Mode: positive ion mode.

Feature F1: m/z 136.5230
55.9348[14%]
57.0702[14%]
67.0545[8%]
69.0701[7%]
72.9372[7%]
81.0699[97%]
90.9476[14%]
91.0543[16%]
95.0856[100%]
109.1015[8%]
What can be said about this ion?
No annotation. Eluted at 6.1 min.

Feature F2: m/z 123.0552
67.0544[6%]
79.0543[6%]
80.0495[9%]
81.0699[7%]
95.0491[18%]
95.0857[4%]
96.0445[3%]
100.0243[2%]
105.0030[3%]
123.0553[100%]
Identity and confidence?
The ion is C6H7N2O+. Eluted at 5.5 min.

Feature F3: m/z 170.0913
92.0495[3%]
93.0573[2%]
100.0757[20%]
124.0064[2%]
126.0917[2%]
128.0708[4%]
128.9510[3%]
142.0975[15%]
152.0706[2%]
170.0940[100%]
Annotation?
Mass differences fit CO to 142.0975. Fragments with one fitting formula: 142.0975 C6H12N3O+, 128.0708 C6H10NO2+, 126.0917 C7H12NO+, 100.0757 C5H10NO+, 92.0495 C6H6N+. Eluted at 5.2 min.

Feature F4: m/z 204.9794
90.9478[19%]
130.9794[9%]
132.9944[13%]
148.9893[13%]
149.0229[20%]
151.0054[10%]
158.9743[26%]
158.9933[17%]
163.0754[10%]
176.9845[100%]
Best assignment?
Candidate ion formulas, none certain: C6H5O6S+ 0.18. Mass differences fit CO to 176.9845, CH2O2 to 158.9743. Eluted at 5.6 min.

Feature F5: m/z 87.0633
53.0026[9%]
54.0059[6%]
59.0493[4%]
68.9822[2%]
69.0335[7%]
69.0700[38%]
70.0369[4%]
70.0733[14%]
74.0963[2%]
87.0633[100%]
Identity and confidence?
The ion is C4H8NO+. What was isolated is the M+1 isotope of that ion. Eluted at 5.0 min.

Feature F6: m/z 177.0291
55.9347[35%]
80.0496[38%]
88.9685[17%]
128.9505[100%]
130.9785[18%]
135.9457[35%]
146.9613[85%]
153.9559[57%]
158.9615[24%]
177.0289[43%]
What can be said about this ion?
Likely inorganic or metal-containing ion. Eluted at 5.3 min.

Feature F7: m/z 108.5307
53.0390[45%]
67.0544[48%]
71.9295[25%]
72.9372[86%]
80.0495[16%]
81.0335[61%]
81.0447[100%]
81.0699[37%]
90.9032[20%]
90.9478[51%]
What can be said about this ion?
No annotation. Eluted at 4.7 min.

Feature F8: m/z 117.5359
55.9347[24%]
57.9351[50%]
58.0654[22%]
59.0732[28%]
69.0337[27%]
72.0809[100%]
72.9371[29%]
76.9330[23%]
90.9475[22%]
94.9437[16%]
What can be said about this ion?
Unknown. Eluted at 4.4 min.

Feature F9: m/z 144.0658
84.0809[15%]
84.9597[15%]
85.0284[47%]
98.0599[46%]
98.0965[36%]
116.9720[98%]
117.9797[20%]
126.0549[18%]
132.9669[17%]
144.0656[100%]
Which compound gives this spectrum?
The ion is C6H10NO3+. Eluted at 5.5 min.

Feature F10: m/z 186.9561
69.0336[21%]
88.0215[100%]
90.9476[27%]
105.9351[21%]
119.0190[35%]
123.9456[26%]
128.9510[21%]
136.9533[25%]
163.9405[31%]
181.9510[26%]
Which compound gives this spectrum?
Likely inorganic or metal-containing ion. Eluted at 4.6 min.

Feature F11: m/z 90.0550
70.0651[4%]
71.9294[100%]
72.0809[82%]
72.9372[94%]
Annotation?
Best ion formula, uncertain: C3H8NO2+. Some main peaks are unassigned, so the spectrum may be mixed. Eluted at 4.8 min.

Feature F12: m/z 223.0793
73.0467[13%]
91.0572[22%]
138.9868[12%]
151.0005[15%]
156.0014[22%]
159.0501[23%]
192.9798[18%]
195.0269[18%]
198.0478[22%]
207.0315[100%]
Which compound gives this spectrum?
Likely siloxane background ion. Eluted at 5.2 min.

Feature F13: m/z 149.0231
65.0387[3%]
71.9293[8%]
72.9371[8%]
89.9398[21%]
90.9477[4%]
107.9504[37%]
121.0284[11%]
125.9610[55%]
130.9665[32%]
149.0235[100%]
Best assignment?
Likely inorganic or metal-containing ion. Eluted at 5.4 min.

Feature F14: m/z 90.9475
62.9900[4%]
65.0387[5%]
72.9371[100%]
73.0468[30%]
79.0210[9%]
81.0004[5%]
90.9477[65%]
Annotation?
Mass differences fit H2O to 72.9371. Eluted at 5.3 min.

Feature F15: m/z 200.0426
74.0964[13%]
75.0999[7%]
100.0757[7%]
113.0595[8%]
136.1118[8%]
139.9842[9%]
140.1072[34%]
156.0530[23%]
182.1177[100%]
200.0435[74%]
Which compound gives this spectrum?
Mass differences fit CO2 to 156.0530. Eluted at 4.5 min.

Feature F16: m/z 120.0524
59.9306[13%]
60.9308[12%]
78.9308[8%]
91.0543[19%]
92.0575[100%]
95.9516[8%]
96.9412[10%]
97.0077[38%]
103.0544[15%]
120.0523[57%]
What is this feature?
The ion is C8H7O+. What was isolated is the M+1 isotope of that ion. Eluted at 4.5 min.

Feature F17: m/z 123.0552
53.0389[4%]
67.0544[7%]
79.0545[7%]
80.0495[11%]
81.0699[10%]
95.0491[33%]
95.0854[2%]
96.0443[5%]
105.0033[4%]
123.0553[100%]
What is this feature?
The ion is C6H7N2O+. Eluted at 5.0 min.

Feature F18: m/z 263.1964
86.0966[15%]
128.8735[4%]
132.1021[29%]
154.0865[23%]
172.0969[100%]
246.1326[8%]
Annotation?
Likely formula C12H26N2O4 ([M+H]+, ion C12H27N2O4+). Eluted at 5.0 min.

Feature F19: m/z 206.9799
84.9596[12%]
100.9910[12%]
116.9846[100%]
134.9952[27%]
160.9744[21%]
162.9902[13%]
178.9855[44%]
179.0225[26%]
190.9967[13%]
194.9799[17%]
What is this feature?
Mass differences fit CO to 178.9855, CO2 to 162.9902, CH2O2 to 160.9744. Eluted at 4.6 min.

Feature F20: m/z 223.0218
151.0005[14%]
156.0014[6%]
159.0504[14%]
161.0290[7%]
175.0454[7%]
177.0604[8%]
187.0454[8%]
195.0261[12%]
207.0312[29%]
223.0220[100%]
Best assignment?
Mass differences fit CO to 195.0261, HCl to 187.0454. Eluted at 6.1 min.

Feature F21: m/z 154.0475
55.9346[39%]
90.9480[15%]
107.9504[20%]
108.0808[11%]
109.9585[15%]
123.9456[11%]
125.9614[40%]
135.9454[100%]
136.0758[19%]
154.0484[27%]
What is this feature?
Best ion formula, uncertain: C5H9NNaO3+. This ion alone may not settle the call. Some main peaks are unassigned, so the spectrum may be mixed. Eluted at 4.6 min.

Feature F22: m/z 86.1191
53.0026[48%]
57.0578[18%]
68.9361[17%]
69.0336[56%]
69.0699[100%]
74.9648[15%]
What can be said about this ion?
Not annotated. Eluted at 5.0 min.

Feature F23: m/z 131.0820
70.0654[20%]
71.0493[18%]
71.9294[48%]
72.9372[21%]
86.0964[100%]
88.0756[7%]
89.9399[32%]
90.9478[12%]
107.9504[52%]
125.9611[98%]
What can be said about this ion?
Fragments with one fitting formula: 88.0756 C4H10NO+, 71.0493 C4H7O+, 70.0654 C4H8N+. Commonly read as 70.0654 (proline immonium), though other structures fit. Eluted at 5.0 min.

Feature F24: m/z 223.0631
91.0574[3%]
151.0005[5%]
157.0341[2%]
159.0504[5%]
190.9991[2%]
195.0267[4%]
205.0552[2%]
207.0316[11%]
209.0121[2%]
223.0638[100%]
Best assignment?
Likely metal adduct ion. Eluted at 6.1 min.

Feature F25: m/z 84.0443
56.0499[30%] = C3H6N+ (CO lost)
57.0703[6%]
63.0818[5%]
80.9734[5%]
84.0445[100%] = C4H6NO+ precursor
Identity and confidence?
Likely formula C4H5NO ([M+H]+, ion C4H6NO+). Eluted at 4.6 min.

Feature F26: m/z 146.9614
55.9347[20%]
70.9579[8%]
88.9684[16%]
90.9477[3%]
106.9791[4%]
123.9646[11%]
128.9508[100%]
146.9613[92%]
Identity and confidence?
Likely inorganic or metal-containing ion. Eluted at 5.7 min.

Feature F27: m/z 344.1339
97.0283[8%] = C5H5O2+
136.0756[17%] = C8H10NO+
148.0756[10%] = C9H10NO+ (C6H12O7 lost)
165.0547[19%] = C9H9O3+ (C6H13NO5 lost)
182.0811[23%] = C9H12NO3+ (C6H10O5 lost)
194.0814[10%] = C10H12NO3+ (C5H10O5 lost)
270.0349[7%]
280.1180[33%] = C14H18NO5+ (CH2O2 + H2O lost)
308.1123[66%] = C15H18NO6+ (2 H2O lost)
326.1233[100%] = C15H20NO7+ (H2O lost)
Which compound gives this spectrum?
[M+H]+ of C15H21NO8; probably N-Fructosyl tyrosine, O=C(O)C(Cc1ccc(O)cc1)NCC1(O)OC(CO)C(O)C1O or a near isomer. Likely class: Carboxylic acids and derivatives. Eluted at 5.1 min.
Chance of each structure for C15H21NO8 [M+H]+: N-(1-deoxy-fructopyranos-1-yl)-tyrosine betaine, O=C(O)C(Cc1ccc(O)cc1)NCC1(O)OCC(O)C(O)C1O: 0.15; N-Fructosyl tyrosine, O=C(O)C(Cc1ccc(O)cc1)NCC1(O)OC(CO)C(O)C1O: 0.11; O=C(O)C(Cc1ccc(O)cc1)NCC(=O)C(O)C(O)C(O)CO: 0.03; none of these: 0.71

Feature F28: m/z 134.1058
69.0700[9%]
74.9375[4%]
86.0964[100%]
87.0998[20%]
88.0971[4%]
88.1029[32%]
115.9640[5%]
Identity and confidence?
Fragments with one fitting formula: 86.0964 C5H12N+, 69.0700 C5H9+. Commonly read as 86.0964 (leucine or isoleucine immonium), though other structures fit. Eluted at 4.5 min.

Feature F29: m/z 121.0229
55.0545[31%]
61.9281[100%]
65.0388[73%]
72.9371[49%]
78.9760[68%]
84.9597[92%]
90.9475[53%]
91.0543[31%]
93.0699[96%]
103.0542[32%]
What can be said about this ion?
Mass differences fit C3H6 to 78.9760. Eluted at 6.1 min.

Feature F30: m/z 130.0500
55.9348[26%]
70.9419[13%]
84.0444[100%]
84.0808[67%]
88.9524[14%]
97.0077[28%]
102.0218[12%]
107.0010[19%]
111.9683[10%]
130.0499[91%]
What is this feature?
The ion is C5H8NO3+. Eluted at 5.6 min.

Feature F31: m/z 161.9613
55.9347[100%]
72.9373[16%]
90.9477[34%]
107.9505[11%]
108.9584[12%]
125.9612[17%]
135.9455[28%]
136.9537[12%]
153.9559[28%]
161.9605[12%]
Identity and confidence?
Likely inorganic or metal-containing ion. Eluted at 4.6 min.

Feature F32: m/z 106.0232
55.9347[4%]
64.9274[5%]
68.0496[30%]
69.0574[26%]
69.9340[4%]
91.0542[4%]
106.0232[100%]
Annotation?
Unassigned. Eluted at 5.2 min.

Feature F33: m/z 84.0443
52.9764[5%]
56.0498[38%] = C3H6N+ (CO lost)
70.8804[5%]
84.0444[100%] = C4H6NO+ precursor
Best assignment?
Likely formula C4H5NO ([M+H]+, ion C4H6NO+). Eluted at 5.7 min.

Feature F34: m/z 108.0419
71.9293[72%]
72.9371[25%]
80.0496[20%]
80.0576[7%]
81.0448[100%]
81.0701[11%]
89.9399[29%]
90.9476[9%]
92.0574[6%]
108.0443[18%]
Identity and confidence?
The ion is C4H7NNaO+. This ion alone may not settle the call. Some main peaks are unassigned, so the spectrum may be mixed. Eluted at 5.0 min.

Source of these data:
Species: Homo sapiens
Material: serum (reference material SRM 909c)
Method: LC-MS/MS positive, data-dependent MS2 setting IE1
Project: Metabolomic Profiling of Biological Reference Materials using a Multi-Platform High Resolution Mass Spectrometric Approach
